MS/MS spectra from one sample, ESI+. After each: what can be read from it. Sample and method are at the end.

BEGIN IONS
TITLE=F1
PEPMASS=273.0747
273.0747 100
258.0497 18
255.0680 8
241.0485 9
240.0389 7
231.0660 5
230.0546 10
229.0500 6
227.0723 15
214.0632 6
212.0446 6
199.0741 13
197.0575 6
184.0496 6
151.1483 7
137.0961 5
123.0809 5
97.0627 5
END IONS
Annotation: Ion C15H13O5+, likely [M+H]+ of C15H12O5; structure open. Retention time: 4.4 min.

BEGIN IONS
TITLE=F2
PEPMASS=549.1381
549.1386 13 precursor
517.1118 14 C28H21O10+ (loss of CH4O)
457.0919 11
439.0811 12
429.0968 13
411.0850 10 C25H15O6+
383.0919 5
285.0749 6 C16H13O5+
273.0751 6 C15H13O5+
262.0784 14
261.0746 100 C14H13O5+
248.0633 7
247.0592 38 C13H11O5+
243.0641 31 C14H11O4+
233.0798 29 C13H13O4+
229.0473 8 C13H9O4+
217.0479 9 C12H9O4+
215.0690 32 C13H11O3+
END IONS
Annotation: Ion C29H25O11+, likely [M+H]+ of C29H24O11; structure open. Retention time: 4.4 min.
Structure candidates for C29H24O11 [M+H]+, most likely first: Talaromycesone A, COC12c3c(C)cc(O)c4c(=O)oc(O)c(c34)CC1C13COC(=O)c4c(O)cc(C)c(c41)C(=O)C2C3OC(C)=O 0.44 | COC12c3c(C)cc(O)c4c3C(=C(O)C1C13COC(=O)c5c(O)cc(C)c(c51)C(=O)C2C3OC(C)=O)COC4=O 0.14 | none of these 0.42

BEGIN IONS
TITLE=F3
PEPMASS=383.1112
234.0839 3
233.0800 24 C13H13O4+
216.0729 7
215.0691 60 C13H11O3+
191.0689 8 C11H11O3+
190.0612 9
187.0738 13 C12H11O2+
173.0581 2
152.0407 8
151.0376 100 C8H7O3+
145.0636 2
END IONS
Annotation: [M+H]+ of C21H18O7; best candidate, uncertain: mitorubrin, CC=CC1=CC2=CC(=O)C(C)(OC(=O)c3c(C)cc(O)cc3O)C(=O)C2=CO1. Retention time: 4.4 min.
Structure candidates, most likely first: mitorubrin, CC=CC1=CC2=CC(=O)C(C)(OC(=O)c3c(C)cc(O)cc3O)C(=O)C2=CO1 as [M+H]+ 0.56 | Purpurquinone C, CC=CC1=CC2=CC(=O)C(C)(OC(=O)c3c(C)cc(O)cc3O)C(=O)C2(O)CO1 as [M+H-H2O]+ 0.03 | Talaraculone F, Cc1cc(O)cc(O)c1C(=O)OC1C2=COC(C=CCO)=CC2=CC(=O)C1(C)O as [M+H-H2O]+ 0.03 | none of these 0.38

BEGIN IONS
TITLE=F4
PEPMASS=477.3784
431.1126 18
423.3478 14
405.3364 18
378.3459 27
377.3417 100
359.3306 25 C25H43O+
175.1471 18 C13H19+
163.1462 14 C12H19+
155.1410 14 C10H19O+
149.1317 21 C11H17+
135.1154 26 C10H15+
123.1152 18 C9H15+
121.0999 30 C9H13+
109.1001 48 C8H13+
107.0841 17 C8H11+
97.1009 16 C7H13+
95.0844 52 C7H11+
81.0689 27 C6H9+
END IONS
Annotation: Ion C26H53O7+, likely [M+H]+ of C26H52O7; structure open. Retention time: 4.4 min.

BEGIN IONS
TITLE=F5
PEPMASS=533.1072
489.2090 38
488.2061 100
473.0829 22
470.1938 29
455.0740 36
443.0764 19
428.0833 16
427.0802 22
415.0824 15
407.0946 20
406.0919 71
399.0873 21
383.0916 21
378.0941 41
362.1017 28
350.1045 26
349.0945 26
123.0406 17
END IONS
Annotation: Tentative composition C28H21O11+. This ion alone may not settle the call. Retention time: 4.5 min.

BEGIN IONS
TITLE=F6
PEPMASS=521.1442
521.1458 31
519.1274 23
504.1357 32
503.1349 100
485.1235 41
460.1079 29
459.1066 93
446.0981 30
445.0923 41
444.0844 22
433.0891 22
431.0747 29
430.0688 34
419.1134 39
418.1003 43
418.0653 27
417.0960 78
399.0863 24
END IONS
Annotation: Mass differences fit 2 H2O to 485.1235. No confident formula. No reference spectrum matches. Retention time: 4.5 min.

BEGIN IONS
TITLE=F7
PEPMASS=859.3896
499.2564 6 C34H36NaO2+
459.1969 14
455.3334 6
443.1882 6
442.1910 27
441.2603 8
441.1896 100
439.2396 6
437.1962 6
423.1907 6
419.2107 11 C16H35O12+
253.1373 8
237.1096 6
211.0917 6 C9H16NaO4+
197.0744 11
181.0798 6
137.0572 8 C6H10NaO2+
123.0432 11
END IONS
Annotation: Tentative composition C46H60NaO14+. This ion alone may not settle the call. Retention time: 4.5 min.

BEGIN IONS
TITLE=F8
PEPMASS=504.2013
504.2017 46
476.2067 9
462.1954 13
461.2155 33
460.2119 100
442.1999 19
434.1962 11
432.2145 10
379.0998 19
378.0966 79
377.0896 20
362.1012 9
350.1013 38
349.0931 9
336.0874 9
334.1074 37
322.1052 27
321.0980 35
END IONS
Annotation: Mass differences fit CO2 to 460.2119. No confident formula. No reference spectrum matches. Retention time: 4.5 min.

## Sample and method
Species: Talaromyces pinophilus
MS platform: impact HD
Preparation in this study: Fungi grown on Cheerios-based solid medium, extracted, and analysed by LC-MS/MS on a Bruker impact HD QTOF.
Material: fungal culture extract
Medium: Cheerios-based medium
Project: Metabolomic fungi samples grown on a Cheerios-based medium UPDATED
